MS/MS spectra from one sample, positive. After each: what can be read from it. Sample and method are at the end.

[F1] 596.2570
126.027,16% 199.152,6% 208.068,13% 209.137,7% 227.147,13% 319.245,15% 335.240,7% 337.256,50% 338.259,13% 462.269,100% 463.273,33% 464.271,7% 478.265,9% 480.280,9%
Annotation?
[M+H]+ of C26H45NO10S2; a weak lead is 3-Sulfocholyltaurine, CC(CCC(=O)NCCS(=O)(=O)O)C1CCC2C3C(O)CC4CC(OS(=O)(=O)O)CCC4(C)C3CC(O)C12C or something close to it. Likely class: Steroids and steroid derivatives. It comes off at 4.1 min.
Annotated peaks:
- 199.152: C12H23S+
- 209.137: C13H21S+
- 227.147: C13H23OS+
Ranked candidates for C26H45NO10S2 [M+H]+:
- 0.40 3-Sulfocholyltaurine, CC(CCC(=O)NCCS(=O)(=O)O)C1CCC2C3C(O)CC4CC(OS(=O)(=O)O)CCC4(C)C3CC(O)C12C
- 0.13 CC(CCC(=O)NCCS(=O)(=O)O)C1CCC2C3C(OS(=O)(=O)O)CC4CC(O)CCC4(C)C3CC(O)C12C
- 0.06 CC(CCC(=O)NCCS(=O)(=O)O)C1CCC2C3C(OS(=O)(=O)O)C(O)C4CC(O)CCC4(C)C3CCC12C
- 0.41 other

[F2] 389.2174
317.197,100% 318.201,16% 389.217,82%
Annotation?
Likely formula C17H34O8 ([M+Na]+, ion C17H34NaO8+). This scan alone may not settle the call. It comes off at 4.2 min.
Ranked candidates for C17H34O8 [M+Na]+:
- 0.23 CCCCOCCOCCOCCOCCOCCOCCC(=O)O
- 0.77 other

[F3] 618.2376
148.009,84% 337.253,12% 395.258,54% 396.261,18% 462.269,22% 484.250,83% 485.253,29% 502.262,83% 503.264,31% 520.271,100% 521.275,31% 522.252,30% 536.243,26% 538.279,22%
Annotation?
Composition C26H45NNaO10S2+; not identified further. Likely class: Steroids and steroid derivatives. It comes off at 4.2 min.
Annotated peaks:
- 536.243: C24H42NO8S2+

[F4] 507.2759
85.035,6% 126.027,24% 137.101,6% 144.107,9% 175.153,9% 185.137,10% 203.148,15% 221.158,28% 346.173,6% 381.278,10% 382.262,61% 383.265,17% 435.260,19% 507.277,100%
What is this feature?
Tentative composition C23H43N2O8S+. It comes off at 4.2 min.
Annotated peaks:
- 185.137: C11H21S+
- 203.148: C11H23OS+
- 221.158: C11H25O2S+
- 346.173: C16H28NO5S+
- 507.277: C23H43N2O8S+ precursor

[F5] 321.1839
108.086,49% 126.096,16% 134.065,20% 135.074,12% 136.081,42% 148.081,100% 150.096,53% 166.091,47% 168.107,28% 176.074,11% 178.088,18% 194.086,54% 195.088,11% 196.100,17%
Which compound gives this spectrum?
Tentative composition C17H25N2O4+. The call may need more than this one scan. Some main peaks are unassigned, so the spectrum may be mixed. It comes off at 4.2 min.

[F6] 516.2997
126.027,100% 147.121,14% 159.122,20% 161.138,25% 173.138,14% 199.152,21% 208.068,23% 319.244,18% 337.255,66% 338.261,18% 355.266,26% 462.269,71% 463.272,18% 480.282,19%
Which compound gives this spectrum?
Composition C26H46NO7S+; not identified further. Likely class: Steroids and steroid derivatives. It comes off at 4.2 min.
Annotated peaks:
- 147.121: C8H19S+
- 159.122: C9H19S+
- 161.138: C9H21S+
- 173.138: C10H21S+
- 199.152: C12H23S+
- 319.244: C24H31+
- 337.255: C24H33O+
- 462.269: C26H40NO4S+
- 480.282: C26H42NO5S+

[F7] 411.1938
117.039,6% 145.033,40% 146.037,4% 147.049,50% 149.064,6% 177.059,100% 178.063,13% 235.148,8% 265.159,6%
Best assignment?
[M+H]+ of C23H26N2O5; best candidate, uncertain: COc1cc(C=CC(=O)NCCCCNC(=O)C=Cc2ccc(O)cc2)ccc1O. It comes off at 4.2 min.

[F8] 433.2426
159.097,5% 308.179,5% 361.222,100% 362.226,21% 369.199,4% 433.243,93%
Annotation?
Tentative composition C19H38NaO9+. It comes off at 4.2 min.
Ranked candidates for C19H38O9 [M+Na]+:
- 0.23 CCCCOCCOCCOCCOCCOCCOCCOCCC(=O)O
- 0.77 other

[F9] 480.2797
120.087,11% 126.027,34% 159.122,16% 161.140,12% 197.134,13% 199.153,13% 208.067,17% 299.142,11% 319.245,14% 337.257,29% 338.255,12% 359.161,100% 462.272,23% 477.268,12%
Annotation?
Tentative composition C26H42NO5S+. Some main peaks are unassigned, so the spectrum may be mixed. It comes off at 4.2 min.

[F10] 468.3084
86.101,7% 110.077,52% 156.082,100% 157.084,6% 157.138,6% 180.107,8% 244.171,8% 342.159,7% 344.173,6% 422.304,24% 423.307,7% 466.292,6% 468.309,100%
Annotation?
Likely formula C24H41N3O6 ([M+H]+, ion C24H42N3O6+). This scan alone may not settle the call. It comes off at 4.3 min.
Annotated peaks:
- 156.082: C11H10N+
- 244.171: C16H22NO+
- 422.304: C23H40N3O4+
- 468.309: C24H42N3O6+ precursor

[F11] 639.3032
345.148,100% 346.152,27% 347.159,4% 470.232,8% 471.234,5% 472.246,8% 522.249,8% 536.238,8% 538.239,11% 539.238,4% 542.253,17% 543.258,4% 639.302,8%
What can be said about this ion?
Likely formula C33H42N4O9 ([M+H]+, ion C33H43N4O9+). Likely class: Tetrapyrroles and derivatives. This scan alone may not settle the call. It comes off at 4.3 min.
Annotated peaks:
- 472.246: C25H34N3O6+
- 536.238: C29H34N3O7+
- 538.239: C32H32N3O5+
- 539.238: C29H35N2O8+
- 542.253: C28H36N3O8+
- 639.302: C33H43N4O9+ precursor

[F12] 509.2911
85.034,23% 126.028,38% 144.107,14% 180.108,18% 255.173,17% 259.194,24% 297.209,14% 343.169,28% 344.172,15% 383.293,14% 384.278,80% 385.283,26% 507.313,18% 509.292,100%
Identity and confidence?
Likely formula C23H44N2O8S ([M+H]+, ion C23H45N2O8S+). Likely class: Fatty Acyls. It comes off at 4.4 min.
Annotated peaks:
- 180.108: C7H18NO2S+
- 255.173: C13H23N2O3+
- 297.209: C17H29O4+
- 344.172: C16H26NO7+
- 383.293: C21H39N2O4+
- 384.278: C21H38NO5+
- 509.292: C23H45N2O8S+ precursor
Ranked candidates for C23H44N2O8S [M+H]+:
- 0.22 C[N+](C)(C)CC(CC(=O)[O-])OC(=O)CCCCCCCCCCCCC(=O)NCCS(=O)(=O)O (in silico)
- 0.78 other

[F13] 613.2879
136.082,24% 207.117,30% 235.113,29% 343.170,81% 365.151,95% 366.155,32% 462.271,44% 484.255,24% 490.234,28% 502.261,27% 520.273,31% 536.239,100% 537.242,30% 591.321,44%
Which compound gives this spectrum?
Tentative composition C26H49N2O10S2+. This ion alone may not settle the call. It comes off at 4.4 min.
Annotated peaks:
- 343.170: C16H27N2O4S+
- 490.234: C23H40NO6S2+
- 536.239: C24H42NO8S2+

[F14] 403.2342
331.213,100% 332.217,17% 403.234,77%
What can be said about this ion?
Likely formula C18H36O8 ([M+Na]+, ion C18H36NaO8+). It comes off at 4.4 min.
Ranked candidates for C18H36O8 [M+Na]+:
- 0.30 CC(O)COC(C)COC(C)COC(C)COC(C)COCCC(=O)O
- 0.12 CCC(C)COCCOCCOCCOCCOCCOCCC(=O)O
- 0.03 CC(O)COC(C)COC(C)COC(C)COC(C)COC(C)C(=O)O (in silico)
- 0.55 other

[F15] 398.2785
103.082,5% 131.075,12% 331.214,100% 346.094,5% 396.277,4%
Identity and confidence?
Tentative composition C18H40NO8+. This ion alone may not settle the call. It comes off at 4.5 min.
Annotated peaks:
- 331.214: C17H31O6+

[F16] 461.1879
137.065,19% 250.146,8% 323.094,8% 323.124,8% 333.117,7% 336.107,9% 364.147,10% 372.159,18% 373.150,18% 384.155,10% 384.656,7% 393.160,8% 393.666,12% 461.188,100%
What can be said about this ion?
Ranked ion formulas (unconfirmed): C22H29N4O5S+ 0.09. It comes off at 4.5 min.

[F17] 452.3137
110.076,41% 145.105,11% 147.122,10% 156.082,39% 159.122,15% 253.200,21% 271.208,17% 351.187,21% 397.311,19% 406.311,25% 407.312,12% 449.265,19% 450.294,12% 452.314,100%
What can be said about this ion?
Composition C24H42N3O5+; not identified further. This scan alone may not settle the call. It comes off at 4.6 min.

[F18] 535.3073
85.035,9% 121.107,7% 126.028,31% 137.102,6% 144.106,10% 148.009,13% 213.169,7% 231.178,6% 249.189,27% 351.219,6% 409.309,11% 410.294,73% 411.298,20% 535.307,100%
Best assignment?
Tentative composition C25H47N2O8S+. It comes off at 4.6 min.
Annotated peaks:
- 213.169: C13H25S+
- 231.178: C13H27OS+
- 249.189: C13H29O2S+
- 351.219: C20H31O5+
- 535.307: C25H47N2O8S+ precursor
Ranked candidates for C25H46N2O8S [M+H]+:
- 0.22 C[N+](C)(C)CC(CC(=O)[O-])OC(=O)CCCCCCCC=CCCCCCC(=O)NCCS(=O)(=O)O (in silico)
- 0.78 other

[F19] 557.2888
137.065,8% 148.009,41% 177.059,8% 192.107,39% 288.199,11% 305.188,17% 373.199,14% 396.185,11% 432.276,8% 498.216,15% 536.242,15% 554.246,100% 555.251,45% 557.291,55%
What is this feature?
Tentative composition C25H46N2NaO8S+. This ion alone may not settle the call. It comes off at 4.7 min.

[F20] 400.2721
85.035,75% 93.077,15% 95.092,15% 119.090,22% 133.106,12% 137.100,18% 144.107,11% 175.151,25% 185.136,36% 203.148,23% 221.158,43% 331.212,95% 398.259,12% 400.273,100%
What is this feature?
Composition C21H38NO6+; not identified further. Some main peaks are unassigned, so the spectrum may be mixed. It comes off at 4.7 min.

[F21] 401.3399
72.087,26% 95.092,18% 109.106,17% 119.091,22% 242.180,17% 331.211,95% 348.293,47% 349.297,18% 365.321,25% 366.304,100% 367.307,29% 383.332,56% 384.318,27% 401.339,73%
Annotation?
Likely formula C22H44N2O4 ([M+H]+, ion C22H45N2O4+). It comes off at 4.7 min.

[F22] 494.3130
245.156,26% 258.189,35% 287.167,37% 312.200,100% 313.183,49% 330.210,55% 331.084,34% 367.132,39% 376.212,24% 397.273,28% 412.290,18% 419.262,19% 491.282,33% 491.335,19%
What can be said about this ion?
Tentative composition C27H44NO7+. The call may need more than this one scan. It comes off at 4.7 min.

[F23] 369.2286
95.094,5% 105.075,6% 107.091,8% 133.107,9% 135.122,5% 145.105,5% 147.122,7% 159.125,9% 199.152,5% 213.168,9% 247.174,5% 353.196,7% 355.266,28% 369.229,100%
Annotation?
Tentative composition C18H34NaO6+. This ion alone may not settle the call. It comes off at 4.8 min.

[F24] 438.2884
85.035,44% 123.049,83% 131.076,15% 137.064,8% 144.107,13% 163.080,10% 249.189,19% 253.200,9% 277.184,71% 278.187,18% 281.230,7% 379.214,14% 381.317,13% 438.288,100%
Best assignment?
Tentative composition C24H40NO6+. This scan alone may not settle the call. It comes off at 4.8 min.

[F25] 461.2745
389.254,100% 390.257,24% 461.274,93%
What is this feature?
Likely formula C21H42O9 ([M+Na]+, ion C21H42NaO9+). It comes off at 4.8 min.
Ranked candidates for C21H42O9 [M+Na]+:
- 0.24 CC(O)COC(C)COC(C)COC(C)COC(C)COC(C)COCCC(=O)O
- 0.11 CC(O)COC(C)COC(C)COC(C)COC(C)COC(C)COC(C)C(=O)O (in silico)
- 0.65 other

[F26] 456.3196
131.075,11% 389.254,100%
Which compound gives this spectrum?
Likely formula C21H42O9 ([M+NH4]+, ion C21H46NO9+). This scan alone may not settle the call. It comes off at 4.8 min.

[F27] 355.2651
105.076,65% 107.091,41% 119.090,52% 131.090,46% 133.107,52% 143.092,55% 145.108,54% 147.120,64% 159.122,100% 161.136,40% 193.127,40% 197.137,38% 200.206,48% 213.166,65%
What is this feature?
Tentative composition C24H35O2+. It comes off at 4.8 min.

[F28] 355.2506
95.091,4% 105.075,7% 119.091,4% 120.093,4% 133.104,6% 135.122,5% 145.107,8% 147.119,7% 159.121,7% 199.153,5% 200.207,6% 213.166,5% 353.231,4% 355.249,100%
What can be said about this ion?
Tentative composition C20H35O5+. It comes off at 4.8 min.

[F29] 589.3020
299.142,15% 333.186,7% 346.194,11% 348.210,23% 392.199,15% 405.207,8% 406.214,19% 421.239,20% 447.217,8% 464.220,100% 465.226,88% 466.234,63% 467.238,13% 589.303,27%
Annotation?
Likely formula C33H40N4O6 ([M+H]+, ion C33H41N4O6+). Likely class: Tetrapyrroles and derivatives. It comes off at 4.9 min.
Annotated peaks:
- 346.194: C22H24N3O+
- 348.210: C22H26N3O+
- 392.199: C23H26N3O3+
- 406.214: C24H28N3O3+
- 447.217: C28H31O5+
- 464.220: C26H30N3O5+
- 465.226: C28H33O6+
- 466.234: C26H32N3O5+
- 589.303: C33H41N4O6+ precursor
Ranked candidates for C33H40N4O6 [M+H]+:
- 0.13 CC=C1C(=CC2=NC(=Cc3[nH]c(CC4NC(=O)C(CC)=C4C)c(C)c3CCC(=O)O)C(CCC(=O)O)=C2C)NC(=O)C1C (in silico)
- 0.87 other

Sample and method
Species: Mus musculus
Instrument: impact
Run details: material: feces; health: healthy; method: LC-MS C18 positive ESI, maXis Impact; treatment: uninfected control; extract: 50% methanol; time: day 3 post-infection; latitude and longitude as deposited: 32.84 N, 117.26 W; infection phase: post
